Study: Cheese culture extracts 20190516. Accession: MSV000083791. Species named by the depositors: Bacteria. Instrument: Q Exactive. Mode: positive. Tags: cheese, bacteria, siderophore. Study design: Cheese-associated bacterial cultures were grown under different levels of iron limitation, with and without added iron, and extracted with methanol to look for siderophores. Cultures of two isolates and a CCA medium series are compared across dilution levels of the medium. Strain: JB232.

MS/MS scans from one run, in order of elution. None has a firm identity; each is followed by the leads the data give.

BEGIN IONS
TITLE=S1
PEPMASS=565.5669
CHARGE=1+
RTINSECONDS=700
71.9316 4
150.8991 4
281.2949 30 C18H37N2+
282.2791 100 C18H36NO+
283.2827 11
299.3064 16 C18H39N2O+
300.3100 5
309.3265 28 C20H41N2+
310.3102 100 C20H40NO+
311.3150 11
327.3373 14 C20H43N2O+
547.3257 4
565.5653 9 C36H73N2O2+ precursor
END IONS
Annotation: [M+H]+ of C36H72N2O2; probably N-[2-(hexadecanoylamino)ethyl]octadecanamide, CCCCCCCCCCCCCCCCCC(=O)NCCNC(=O)CCCCCCCCCCCCCCC or a near isomer. Class: Fatty Acyls. (p = 0.73).
Structure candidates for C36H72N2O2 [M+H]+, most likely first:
- N-[2-(hexadecanoylamino)ethyl]octadecanamide, CCCCCCCCCCCCCCCCCC(=O)NCCNC(=O)CCCCCCCCCCCCCCC 73%
- not listed 27%

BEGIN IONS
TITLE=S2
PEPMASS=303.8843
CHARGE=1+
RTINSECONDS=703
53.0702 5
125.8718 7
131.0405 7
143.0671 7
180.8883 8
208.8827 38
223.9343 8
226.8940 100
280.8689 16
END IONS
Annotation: Reads as inorganic or metal-containing ion. (p = 0.80)

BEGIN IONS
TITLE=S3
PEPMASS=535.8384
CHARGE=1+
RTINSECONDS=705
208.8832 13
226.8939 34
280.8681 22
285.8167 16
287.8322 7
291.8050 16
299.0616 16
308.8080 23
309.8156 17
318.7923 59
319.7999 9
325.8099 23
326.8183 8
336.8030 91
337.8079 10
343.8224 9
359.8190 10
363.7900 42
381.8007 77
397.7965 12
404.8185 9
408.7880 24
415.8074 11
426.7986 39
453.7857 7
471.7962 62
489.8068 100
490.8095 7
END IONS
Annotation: Reads as inorganic or metal-containing ion. (p = 0.80)

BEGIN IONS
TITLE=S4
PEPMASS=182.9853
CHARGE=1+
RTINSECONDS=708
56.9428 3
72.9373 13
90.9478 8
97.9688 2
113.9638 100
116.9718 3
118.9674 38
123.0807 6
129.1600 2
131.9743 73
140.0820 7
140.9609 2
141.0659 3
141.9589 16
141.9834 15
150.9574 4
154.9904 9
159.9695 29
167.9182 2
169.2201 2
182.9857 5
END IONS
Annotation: Reads as inorganic or metal-containing ion. (p = 0.80)

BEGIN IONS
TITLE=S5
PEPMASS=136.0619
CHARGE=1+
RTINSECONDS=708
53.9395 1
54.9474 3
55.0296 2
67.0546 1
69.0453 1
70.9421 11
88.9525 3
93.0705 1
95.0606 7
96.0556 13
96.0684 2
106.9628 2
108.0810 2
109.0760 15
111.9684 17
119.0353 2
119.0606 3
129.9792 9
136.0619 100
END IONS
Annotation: Tentative composition C5H6N5+. A better scan would help confirm this.

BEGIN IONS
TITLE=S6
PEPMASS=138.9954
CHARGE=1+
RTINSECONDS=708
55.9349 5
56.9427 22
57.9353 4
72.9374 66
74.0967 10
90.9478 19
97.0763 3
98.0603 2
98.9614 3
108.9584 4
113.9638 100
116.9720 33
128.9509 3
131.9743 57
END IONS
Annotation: Reads as inorganic or metal-containing ion. (p = 0.80)

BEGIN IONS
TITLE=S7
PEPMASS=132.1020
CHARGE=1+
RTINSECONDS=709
60.0812 35 C3H10N+ loss of C3H4O2
62.9295 10
73.0287 100 C3H5O2+ loss of C3H9N
86.0966 11 C5H12N+ loss of CH2O2
121.9662 9
132.1020 68 C6H14NO2+ precursor
END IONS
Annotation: Likely formula C6H14NO2 ([M]+, ion C6H14NO2+). Class: Organonitrogen compounds. (p = 0.78).
Structure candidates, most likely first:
- 2-formyloxyethyl(trimethyl)azanium, C[N+](C)(C)CCOC=O as [M]+ 44%
- Beta-alanine betaine, C[N+](C)(C)CCC(=O)[O-] as [M+H]+ 11%
- not listed 45%

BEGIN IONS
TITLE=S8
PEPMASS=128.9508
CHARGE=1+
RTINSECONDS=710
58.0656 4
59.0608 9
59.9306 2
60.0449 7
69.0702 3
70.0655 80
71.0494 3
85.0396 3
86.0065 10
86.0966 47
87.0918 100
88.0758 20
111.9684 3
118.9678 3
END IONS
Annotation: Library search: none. Formula: undetermined.

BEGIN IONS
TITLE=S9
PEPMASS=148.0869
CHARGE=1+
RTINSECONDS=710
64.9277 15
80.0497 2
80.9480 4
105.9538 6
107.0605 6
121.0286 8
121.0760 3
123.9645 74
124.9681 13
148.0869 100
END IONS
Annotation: Likely formula C8H9N3 ([M+H]+, ion C8H10N3+). Much of the strong signal is not assigned to this ion.

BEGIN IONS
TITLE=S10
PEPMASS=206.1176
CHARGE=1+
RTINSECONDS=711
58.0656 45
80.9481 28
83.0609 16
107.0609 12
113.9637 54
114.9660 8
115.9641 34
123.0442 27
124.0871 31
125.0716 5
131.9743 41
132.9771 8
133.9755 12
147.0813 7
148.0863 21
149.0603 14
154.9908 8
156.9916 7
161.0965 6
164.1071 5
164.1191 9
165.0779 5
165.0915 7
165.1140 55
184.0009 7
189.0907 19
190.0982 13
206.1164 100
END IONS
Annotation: Tentative composition C12H16NO2+. This spectrum alone may not be enough to confirm it.

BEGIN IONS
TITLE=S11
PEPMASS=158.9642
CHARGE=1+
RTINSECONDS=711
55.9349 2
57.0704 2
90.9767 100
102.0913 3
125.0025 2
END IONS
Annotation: Reads as inorganic or metal-containing ion. (p = 0.80)

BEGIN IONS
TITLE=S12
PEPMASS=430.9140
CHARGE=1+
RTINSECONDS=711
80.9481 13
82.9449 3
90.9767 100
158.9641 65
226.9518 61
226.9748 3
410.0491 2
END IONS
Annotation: Probably not a sample metabolite as such: salt cluster ion, C6H6O12Na7+. (p = 0.84)

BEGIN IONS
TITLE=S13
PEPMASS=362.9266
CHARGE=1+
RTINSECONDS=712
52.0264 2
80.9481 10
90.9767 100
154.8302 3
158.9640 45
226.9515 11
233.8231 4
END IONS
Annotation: Probably not a sample metabolite as such: salt cluster ion, C5H5O10Na6+. (p = 0.94)

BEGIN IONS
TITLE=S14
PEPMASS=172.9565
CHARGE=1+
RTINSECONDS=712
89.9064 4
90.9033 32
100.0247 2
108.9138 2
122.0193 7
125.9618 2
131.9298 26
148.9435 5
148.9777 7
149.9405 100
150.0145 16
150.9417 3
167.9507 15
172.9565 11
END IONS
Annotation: Reads as inorganic or metal-containing ion. (p = 0.80)

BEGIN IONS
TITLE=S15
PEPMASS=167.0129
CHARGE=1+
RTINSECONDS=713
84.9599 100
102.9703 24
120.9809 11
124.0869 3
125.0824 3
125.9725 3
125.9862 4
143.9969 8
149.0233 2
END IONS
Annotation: Reads as inorganic or metal-containing ion. (p = 0.80)

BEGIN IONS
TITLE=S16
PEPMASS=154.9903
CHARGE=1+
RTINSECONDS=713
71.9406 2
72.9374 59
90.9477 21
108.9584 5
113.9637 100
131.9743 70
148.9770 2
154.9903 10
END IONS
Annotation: Reads as inorganic or metal-containing ion. (p = 0.80)

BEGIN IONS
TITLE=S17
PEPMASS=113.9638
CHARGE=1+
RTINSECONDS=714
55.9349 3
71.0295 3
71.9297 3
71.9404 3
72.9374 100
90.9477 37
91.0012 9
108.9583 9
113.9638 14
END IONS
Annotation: Probably not a sample metabolite as such: iron adduct ion, FeC2H4NO+. (p = 0.97)

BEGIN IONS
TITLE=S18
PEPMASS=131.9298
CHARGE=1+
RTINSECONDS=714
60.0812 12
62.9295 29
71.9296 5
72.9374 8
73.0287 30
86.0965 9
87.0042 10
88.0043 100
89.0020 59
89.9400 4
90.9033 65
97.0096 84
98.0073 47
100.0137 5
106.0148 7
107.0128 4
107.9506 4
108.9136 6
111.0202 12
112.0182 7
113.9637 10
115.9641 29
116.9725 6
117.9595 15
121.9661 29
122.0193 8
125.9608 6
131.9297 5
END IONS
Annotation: Reads as inorganic or metal-containing ion. A better scan would help confirm this. (p = 0.78)

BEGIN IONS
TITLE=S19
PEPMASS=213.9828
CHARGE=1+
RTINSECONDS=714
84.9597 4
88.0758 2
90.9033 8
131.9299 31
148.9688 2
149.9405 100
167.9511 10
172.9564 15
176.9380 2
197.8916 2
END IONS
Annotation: Reads as inorganic or metal-containing ion. (p = 0.80)
